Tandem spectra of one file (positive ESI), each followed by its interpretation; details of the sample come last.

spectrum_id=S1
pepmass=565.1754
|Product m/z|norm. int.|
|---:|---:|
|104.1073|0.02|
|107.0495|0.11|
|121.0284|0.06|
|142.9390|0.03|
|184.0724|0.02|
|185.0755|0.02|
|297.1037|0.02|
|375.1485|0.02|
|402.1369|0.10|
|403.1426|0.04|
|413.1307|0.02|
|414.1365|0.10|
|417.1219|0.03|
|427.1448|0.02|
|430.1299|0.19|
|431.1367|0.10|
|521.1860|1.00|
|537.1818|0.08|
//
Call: Precursor loses CO2 to 521.1860. Small ions: 107.0495 C7H7O+. It comes off at 8.1 min.

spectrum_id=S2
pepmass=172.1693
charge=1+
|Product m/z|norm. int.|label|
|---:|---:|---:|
|116.1072|0.20|C6H14NO+ (loss of C4H8)|
|130.1591|0.21|C8H20N+ (loss of C2H2O)|
|172.1695|1.00|C10H22NO+ precursor|
//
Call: Likely formula C10H21NO ([M+H]+, ion C10H22NO+). It comes off at 8.1 min.
Ranked candidates for C10H21NO [M+H]+: N,N-Dibutylacetamide, CCCCN(CCCC)C(C)=O: 39%; not listed: 61%

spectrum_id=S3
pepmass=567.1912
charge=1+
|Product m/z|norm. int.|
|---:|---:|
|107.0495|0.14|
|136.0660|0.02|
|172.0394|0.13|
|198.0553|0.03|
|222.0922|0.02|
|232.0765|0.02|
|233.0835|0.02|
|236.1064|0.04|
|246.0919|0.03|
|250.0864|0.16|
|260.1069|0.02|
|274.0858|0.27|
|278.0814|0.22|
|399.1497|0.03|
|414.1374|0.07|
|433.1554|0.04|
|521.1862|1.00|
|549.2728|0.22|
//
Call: Ranked ion formulas (unconfirmed): C36H27N2O5+ (score 0.69, explains 82%). If right, neutral C36H26N2O5, [M+H]+. Under C36H27N2O5+: fragments: 521.1862 C35H25N2O3+, 433.1554 C28H21N2O3+, 278.0814 C17H12NO3+, 274.0858 C18H12NO2+, 250.0864 C16H12NO2+, 172.0394 C10H6NO2+, 107.0495 C7H7O+. Precursor loses CH2O2 to 521.1862. It comes off at 8.7 min.

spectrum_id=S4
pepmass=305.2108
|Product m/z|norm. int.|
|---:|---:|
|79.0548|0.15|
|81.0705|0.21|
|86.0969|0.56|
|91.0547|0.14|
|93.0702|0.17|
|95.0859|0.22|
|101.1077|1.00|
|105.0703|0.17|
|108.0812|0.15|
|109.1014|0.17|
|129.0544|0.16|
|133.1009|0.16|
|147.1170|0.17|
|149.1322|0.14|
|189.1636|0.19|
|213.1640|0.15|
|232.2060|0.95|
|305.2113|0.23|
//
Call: Small ions: 149.1322 C11H17+, 147.1170 C11H15+, 133.1009 C10H13+, 129.0544 C6H9O3+, 109.1014 C8H13+, 105.0703 C8H9+, 101.1077 C5H13N2+, 95.0859 C7H11+, 93.0702 C7H9+, 91.0547 C7H7+, 86.0969 C5H12N+, 81.0705 C6H9+, 79.0548 C6H7+. It comes off at 9.0 min.

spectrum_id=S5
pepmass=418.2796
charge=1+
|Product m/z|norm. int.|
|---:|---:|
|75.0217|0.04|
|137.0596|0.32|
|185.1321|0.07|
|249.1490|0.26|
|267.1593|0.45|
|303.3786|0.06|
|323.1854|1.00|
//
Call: Ranked ion formulas (unconfirmed): C21H40NO7+ (score 0.42, explains 53%). It comes off at 8.0 min.

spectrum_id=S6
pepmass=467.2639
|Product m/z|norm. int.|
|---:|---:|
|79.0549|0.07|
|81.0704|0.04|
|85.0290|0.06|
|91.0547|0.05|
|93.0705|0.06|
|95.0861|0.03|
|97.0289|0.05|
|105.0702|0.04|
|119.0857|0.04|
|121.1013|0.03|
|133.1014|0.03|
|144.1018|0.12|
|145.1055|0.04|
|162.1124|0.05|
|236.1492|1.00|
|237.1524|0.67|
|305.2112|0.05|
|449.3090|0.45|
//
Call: Small ions: 144.1018 C7H14NO2+, 93.0705 C7H9+, 85.0290 C4H5O2+, 79.0549 C6H7+. It comes off at 9.0 min.

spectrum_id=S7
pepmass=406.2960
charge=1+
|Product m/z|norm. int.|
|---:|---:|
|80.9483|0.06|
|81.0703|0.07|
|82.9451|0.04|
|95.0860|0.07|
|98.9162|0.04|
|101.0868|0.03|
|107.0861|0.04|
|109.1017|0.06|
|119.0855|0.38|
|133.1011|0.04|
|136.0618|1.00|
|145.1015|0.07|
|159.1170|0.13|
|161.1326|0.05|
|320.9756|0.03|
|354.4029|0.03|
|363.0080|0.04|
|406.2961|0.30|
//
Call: Ranked ion formulas (unconfirmed): C25H36N5+ (score 0.83, explains 70%). Under C25H36N5+: peaks explained: 161.1326 C12H17+, 159.1170 C12H15+, 145.1015 C11H13+, 136.0618 C5H6N5+, 119.0855 C9H11+, 109.1017 C8H13+, 95.0860 C7H11+, 81.0703 C6H9+. It comes off at 8.1 min.

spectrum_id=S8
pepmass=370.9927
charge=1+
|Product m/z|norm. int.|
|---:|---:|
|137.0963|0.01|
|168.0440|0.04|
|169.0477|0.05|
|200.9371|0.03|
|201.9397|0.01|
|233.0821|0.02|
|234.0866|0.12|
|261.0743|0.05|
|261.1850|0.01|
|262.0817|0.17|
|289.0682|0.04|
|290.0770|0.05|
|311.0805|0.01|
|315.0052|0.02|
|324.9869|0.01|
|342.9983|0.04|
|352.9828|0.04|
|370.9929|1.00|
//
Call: Precursor loses H2O to 352.9828, CO to 342.9983. Small ions: 137.0963 C9H13O+. It comes off at 8.5 min.

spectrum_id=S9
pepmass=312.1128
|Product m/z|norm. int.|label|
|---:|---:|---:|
|150.1882|0.01||
|253.2363|0.02||
|269.1072|1.00|C19H13N2+ (loss of HNCO)|
|283.0876|0.04||
|312.1132|0.59|C20H14N3O+ precursor|
//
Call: [M+H]+ of C20H13N3O, probably OC1=NCc2c1c1c3ccccc3[nH]c1c1[nH]c3ccccc3c21. Class: Indoles and derivatives. It comes off at 8.3 min.
Ranked candidates for C20H13N3O [M+H]+: OC1=NCc2c1c1c3ccccc3[nH]c1c1[nH]c3ccccc3c21: 79%; not listed: 21%

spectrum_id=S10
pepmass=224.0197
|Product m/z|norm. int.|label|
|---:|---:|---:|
|93.0704|0.01|C7H9+|
|113.9637|0.01||
|136.0216|0.02|C7H6NS+ (loss of C3H4OS)|
|137.9640|0.01||
|141.9584|0.01||
|148.0215|0.15|C8H6NS+ (loss of C2H4OS)|
|155.9745|0.02||
|162.0372|0.13|C9H8NS+ (loss of CH2OS)|
|165.0542|0.01||
|166.9857|0.17|C7H5NS2+•|
|167.9935|0.26|C7H6NS2+ (loss of C3H4O)|
|177.9562|0.01||
|179.9938|0.03|C8H6NS2+ (loss of C2H4O)|
|181.0013|0.07|C8H7NS2+•|
|182.0092|0.17|C8H8NS2+ (loss of C2H2O)|
|190.0323|0.03|C10H8NOS+ (loss of H2S)|
|191.0394|0.03|C10H9NOS+•|
|224.0197|1.00|C10H10NOS2+ precursor|
//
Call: [M+H]+ of C10H9NOS2, probably 1-(1,3-benzothiazol-2-ylsulfanyl)propan-2-one, CC(=O)CSc1nc2ccccc2s1. It comes off at 8.2 min.
Ranked candidates for C10H9NOS2 [M+H]+: 1-(1,3-benzothiazol-2-ylsulfanyl)propan-2-one, CC(=O)CSc1nc2ccccc2s1: 76%; not listed: 24%

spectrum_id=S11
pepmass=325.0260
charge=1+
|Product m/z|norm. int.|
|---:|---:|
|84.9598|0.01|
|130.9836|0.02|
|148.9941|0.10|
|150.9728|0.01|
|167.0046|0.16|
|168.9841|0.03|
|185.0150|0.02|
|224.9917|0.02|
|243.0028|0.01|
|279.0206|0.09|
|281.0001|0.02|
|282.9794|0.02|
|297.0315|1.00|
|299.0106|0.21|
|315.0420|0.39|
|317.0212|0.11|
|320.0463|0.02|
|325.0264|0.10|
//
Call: Likely calcium adduct ion: CaC9H17O8S+. It comes off at 7.9 min.

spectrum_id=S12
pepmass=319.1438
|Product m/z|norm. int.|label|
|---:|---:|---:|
|91.0546|0.03|C7H7+|
|95.0859|0.03|C7H11+|
|107.0493|0.04|C7H7O+|
|109.1016|0.02|C8H13+|
|115.0868|0.04|C5H11N2O+|
|144.0806|0.03|C10H10N+|
|149.0961|0.03|C10H13O+|
|183.0804|0.02|C13H11O+|
|199.0869|0.05|C12H11N2O+|
|211.0864|0.14|C13H11N2O+|
|213.1026|0.06|C13H13N2O+|
|225.1026|0.02|C14H13N2O+ (loss of C6H6O)|
|227.0817|0.22|C13H11N2O2+ (loss of C7H8)|
|228.0891|0.14|C13H12N2O2+•|
|246.0912|0.02|C17H12NO+ (loss of C3H7NO)|
|274.0861|0.31|C18H12NO2+ (loss of C2H7N)|
|301.2151|0.03||
|319.1440|1.00|C20H19N2O2+ precursor|
//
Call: Likely formula C20H18N2O2 ([M+H]+, ion C20H19N2O2+). It comes off at 8.8 min.

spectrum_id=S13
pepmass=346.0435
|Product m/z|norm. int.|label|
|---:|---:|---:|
|91.0547|0.08|C7H7+|
|117.0701|0.10|C9H9+|
|141.0699|0.06|C11H9+|
|159.0679|0.18|C10H9NO+•|
|179.0853|0.13|C14H11+|
|180.0932|0.10||
|206.0963|0.07|C15H12N+|
|210.9626|0.13|C8H6BrNO+•|
|220.1120|0.27|C16H14N+|
|223.9704|0.27|C9H7BrNO+|
|232.1119|0.12|C17H14N+|
|248.1068|0.54|C17H14NO+ (loss of H3BrO)|
|249.1146|1.00|C17H15NO+•|
|300.0379|0.13|C16H15BrN+ (loss of CH2O2)|
|310.3102|0.33||
|328.0330|0.18|C17H15BrNO+ (loss of H2O)|
|328.3208|0.21||
|346.0437|0.09|C17H17BrNO2+ precursor|
//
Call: Likely formula C17H16BrNO2 ([M+H]+, ion C17H17BrNO2+). It comes off at 9.0 min.

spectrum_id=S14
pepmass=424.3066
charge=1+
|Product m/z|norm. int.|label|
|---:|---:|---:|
|81.0704|0.04|C6H9+|
|90.9771|0.02||
|93.0704|0.03||
|95.0860|0.15|C7H11+|
|105.0702|0.02||
|107.0857|0.05|C8H11+|
|109.1012|0.04||
|119.0858|0.04||
|121.1014|0.04||
|133.1015|0.02||
|135.1166|0.03||
|136.0618|1.00|C5H6N5+|
|147.1170|0.03||
|161.1330|0.03||
|163.1482|0.02||
|189.1628|0.01||
|220.9351|0.02||
|424.3069|0.21|C25H38N5O+ precursor|
//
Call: Likely formula C25H37N5O ([M+H]+, ion C25H38N5O+). It comes off at 8.3 min.

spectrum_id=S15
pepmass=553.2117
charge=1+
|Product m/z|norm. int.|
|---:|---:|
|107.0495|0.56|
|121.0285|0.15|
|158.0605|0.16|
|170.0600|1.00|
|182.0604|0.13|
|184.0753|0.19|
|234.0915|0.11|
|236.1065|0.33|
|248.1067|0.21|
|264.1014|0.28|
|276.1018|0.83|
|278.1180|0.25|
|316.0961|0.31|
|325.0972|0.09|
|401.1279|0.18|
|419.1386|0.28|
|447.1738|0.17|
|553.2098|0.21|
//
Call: Ranked ion formulas (unconfirmed): C36H29N2O4+ (score 0.40, explains 100%). Small ions: 107.0495 C7H7O+. It comes off at 9.0 min.

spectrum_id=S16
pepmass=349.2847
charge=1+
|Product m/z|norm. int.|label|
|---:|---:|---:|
|81.0703|0.04|C6H9+|
|95.0859|0.05|C7H11+|
|107.0857|0.04|C8H11+|
|109.1015|0.07|C8H13+|
|119.0855|0.05|C9H11+|
|121.1013|0.08|C9H13+|
|133.1014|0.06|C10H13+|
|135.1169|0.04|C10H15+|
|149.1322|0.06|C11H17+|
|161.1322|0.05|C12H17+|
|163.1480|0.52|C12H19+|
|175.1481|0.22|C13H19+|
|231.2094|0.05||
|259.2420|0.08|C19H31+ (loss of C2H6N2O2)|
|271.2417|0.32|C20H31+ (loss of CH6N2O2)|
|314.2476|0.07|C21H32NO+ (loss of H2O + NH3)|
|331.2734|0.12||
|349.2848|1.00|C21H37N2O2+ precursor|
//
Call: Likely formula C21H36N2O2 ([M+H]+, ion C21H37N2O2+). It comes off at 8.6 min.
Ranked candidates for C21H36N2O2 [M+H]+: CC12CCC(O)CC1CCC1C2CCC2(C)C(NC(=O)CN)CCC12: 18%; CC12CCC(NC(N)=O)CC1CCC1C2CCC2(C)C1CCC2(C)O (in silico): 6%; CC(=O)NNC1CCC2C3CCC4CC(O)CCC4(C)C3CCC12C (in silico): 3%; not listed: 73%

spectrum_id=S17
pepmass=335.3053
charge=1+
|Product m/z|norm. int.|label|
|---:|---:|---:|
|81.0704|0.03||
|86.0970|0.84|C5H12N+|
|93.0704|0.03||
|95.0859|0.05|C7H11+|
|107.0855|0.02||
|109.1013|0.03||
|119.0858|0.02||
|121.1014|0.03||
|123.1172|0.05|C9H15+|
|131.0850|0.03||
|131.1179|0.42|C6H15N2O+|
|133.1014|0.02||
|135.1168|0.04|C10H15+|
|149.1326|0.17|C11H17+|
|205.1955|0.05|C15H25+|
|290.0807|0.04||
|317.2090|0.02||
|335.3055|1.00|C21H39N2O+ precursor|
//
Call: Tentative composition C21H39N2O+. It comes off at 8.8 min.

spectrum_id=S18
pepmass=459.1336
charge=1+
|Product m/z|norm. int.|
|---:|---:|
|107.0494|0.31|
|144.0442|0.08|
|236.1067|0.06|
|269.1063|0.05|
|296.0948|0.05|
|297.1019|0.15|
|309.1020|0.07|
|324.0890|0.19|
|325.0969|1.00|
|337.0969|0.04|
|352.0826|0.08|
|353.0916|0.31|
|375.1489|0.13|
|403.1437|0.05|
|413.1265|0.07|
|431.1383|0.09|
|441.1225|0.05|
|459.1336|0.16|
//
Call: Ranked ion formulas (unconfirmed): C21H23N4O6S+ (score 0.16, explains 93%). Small ions: 144.0442 C9H6NO+, 107.0494 C7H7O+. It comes off at 8.8 min.

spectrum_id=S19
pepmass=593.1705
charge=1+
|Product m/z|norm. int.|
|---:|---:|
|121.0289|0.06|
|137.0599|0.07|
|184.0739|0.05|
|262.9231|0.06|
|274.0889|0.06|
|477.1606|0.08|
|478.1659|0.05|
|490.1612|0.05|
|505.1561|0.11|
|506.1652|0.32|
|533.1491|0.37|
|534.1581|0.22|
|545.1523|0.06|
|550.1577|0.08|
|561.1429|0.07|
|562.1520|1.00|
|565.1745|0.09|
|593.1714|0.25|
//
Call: Precursor loses C2H4O2 to 533.1491. Small ions: 137.0599 C8H9O2+. It comes off at 8.9 min.

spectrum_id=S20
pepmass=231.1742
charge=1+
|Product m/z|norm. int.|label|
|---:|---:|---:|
|91.0548|0.09|C7H7+|
|105.0703|0.15|C8H9+|
|117.0701|0.07|C9H9+|
|119.0859|0.09|C9H11+|
|131.0855|0.09|C10H11+|
|133.1012|0.13|C10H13+ (loss of C6H10O)|
|143.0855|0.09|C11H11+ (loss of C5H12O)|
|145.1015|0.10|C11H13+ (loss of C5H10O)|
|147.0804|0.25|C10H11O+ (loss of C6H12)|
|147.1168|0.18|C11H15+ (loss of C5H8O)|
|157.1012|0.10|C12H13+ (loss of C4H10O)|
|158.0964|0.59||
|171.1169|0.17|C13H15+ (loss of C3H8O)|
|174.1276|0.09||
|187.1481|0.09|C14H19+ (loss of C2H4O)|
|213.1637|0.29|C16H21+ (loss of H2O)|
|216.1389|0.09||
|231.1746|1.00|C16H23O+ precursor|
//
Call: Composition C16H23O+; not identified further. It comes off at 9.0 min.

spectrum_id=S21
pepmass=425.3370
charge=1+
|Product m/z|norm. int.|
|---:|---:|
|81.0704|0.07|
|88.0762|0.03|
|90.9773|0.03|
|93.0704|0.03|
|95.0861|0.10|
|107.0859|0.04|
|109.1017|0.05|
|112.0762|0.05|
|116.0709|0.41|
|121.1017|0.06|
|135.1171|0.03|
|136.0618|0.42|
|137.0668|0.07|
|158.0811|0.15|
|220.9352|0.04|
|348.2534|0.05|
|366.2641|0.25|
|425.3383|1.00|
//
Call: Precursor loses C3H9N to 366.2641. Small ions: 158.0811 C7H12NO3+, 136.0618 C5H6N5+, 135.1171 C10H15+, 121.1017 C9H13+, 116.0709 C5H10NO2+, 112.0762 C6H10NO+, 109.1017 C8H13+, 107.0859 C8H11+, 95.0861 C7H11+, 93.0704 C7H9+, 88.0762 C4H10NO+, 81.0704 C6H9+. It comes off at 8.3 min.

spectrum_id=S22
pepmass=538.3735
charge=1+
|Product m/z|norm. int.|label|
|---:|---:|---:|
|81.0704|0.01|C6H9+|
|95.0859|0.01|C7H11+|
|100.1125|0.04|C6H14N+|
|107.0858|0.01|C8H11+|
|121.1015|0.01|C9H13+|
|144.1018|0.04|C7H14NO2+|
|147.1164|0.01|C11H15+|
|149.0961|0.02|C10H13O+|
|151.1117|0.05|C10H15O+|
|162.1124|0.02|C7H16NO3+|
|177.1272|0.01|C12H17O+|
|236.1491|0.15|C10H22NO5+|
|275.2368|0.03|C19H31O+|
|303.2316|0.12|C20H31O2+|
|321.2418|0.01|C20H33O3+|
|435.3104|0.03|C26H43O5+|
|520.3629|0.07|C30H50NO6+ (loss of H2O)|
|538.3737|1.00|C30H52NO7+ precursor|
//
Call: Tentative composition C30H52NO7+. It comes off at 8.9 min.

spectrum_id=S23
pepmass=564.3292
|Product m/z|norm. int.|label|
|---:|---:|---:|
|86.0970|0.18|C5H12N+|
|104.1073|0.94|C5H14NO+|
|124.9999|0.08|C2H6O4P+|
|142.9383|0.04||
|184.0732|1.00|C5H15NO4P+|
|258.1083|0.01||
|278.8860|0.01||
|289.2143|0.02||
|297.8000|0.01||
|528.3099|0.04|C27H47NO7P+ (loss of 2 H2O)|
|546.3182|0.27|C27H49NO8P+ (loss of H2O)|
|564.3241|0.03|C27H51NO9P+ precursor|
//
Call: Likely formula C27H50NO9P ([M+H]+, ion C27H51NO9P+). It comes off at 8.1 min.

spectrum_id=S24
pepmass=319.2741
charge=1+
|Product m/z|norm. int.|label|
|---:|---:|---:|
|81.0704|0.03|C6H9+|
|89.0575|0.02||
|93.0701|0.03|C7H9+|
|95.0859|0.05|C7H11+|
|107.0859|0.03|C8H11+|
|109.1013|0.07|C8H13+|
|115.0868|0.50|C5H11N2O+|
|121.1018|0.02|C9H13+|
|123.1170|0.06|C9H15+|
|133.1011|0.03|C10H13+|
|135.1169|0.06|C10H15+|
|147.1160|0.02|C11H15+|
|149.1323|0.32|C11H17+|
|205.1951|0.07|C15H25+|
|213.1292|0.02||
|222.2218|0.07|C15H28N+ (loss of C5H7NO)|
|274.0869|0.03||
|319.2742|1.00|C20H35N2O+ precursor|
//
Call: Likely formula C20H34N2O ([M+H]+, ion C20H35N2O+). It comes off at 8.5 min.
Ranked candidates for C20H34N2O [M+H]+: CC(C)=CCCC(C)=CCCC(C)=CCNC(=O)C1CCCN1 (in silico): 12%; C=C1CCCC2(C)CCC(C(C)C)C(NC(=O)C3CCCN3)C12 (in silico): 4%; not listed: 84%

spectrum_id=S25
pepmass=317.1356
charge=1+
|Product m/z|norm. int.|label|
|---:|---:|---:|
|81.0704|0.04|C6H9+|
|91.0549|0.04|C7H7+|
|105.0702|0.04|C8H9+|
|109.1013|0.05|C8H13+|
|119.0857|0.07|C9H11+|
|121.0650|0.03|C8H9O+|
|131.0854|0.05|C10H11+|
|133.1009|0.04|C10H13+|
|143.0856|0.03|C11H11+|
|145.1013|0.04|C11H13+|
|157.1015|0.04|C12H13+|
|159.1169|0.04|C12H15+|
|161.0959|0.03|C11H13O+|
|171.1171|0.05|C13H15+|
|189.1272|0.05|C13H17O+|
|220.2059|0.31||
|299.2012|0.07||
|317.1360|1.00|C16H22NaO5+ precursor|
//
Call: Tentative composition C16H22NaO5+. This ion alone may not settle the call. It comes off at 8.9 min.

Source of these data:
Source given for the study: environmental samples
Acquired on: Q Exactive
Preparation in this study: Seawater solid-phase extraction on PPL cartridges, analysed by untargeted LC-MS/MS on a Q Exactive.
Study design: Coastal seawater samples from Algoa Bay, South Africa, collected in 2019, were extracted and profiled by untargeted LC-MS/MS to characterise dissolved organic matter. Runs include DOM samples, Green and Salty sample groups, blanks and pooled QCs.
Run details: material: coastal sea water DOM; extract: PPL solid-phase extraction
Study: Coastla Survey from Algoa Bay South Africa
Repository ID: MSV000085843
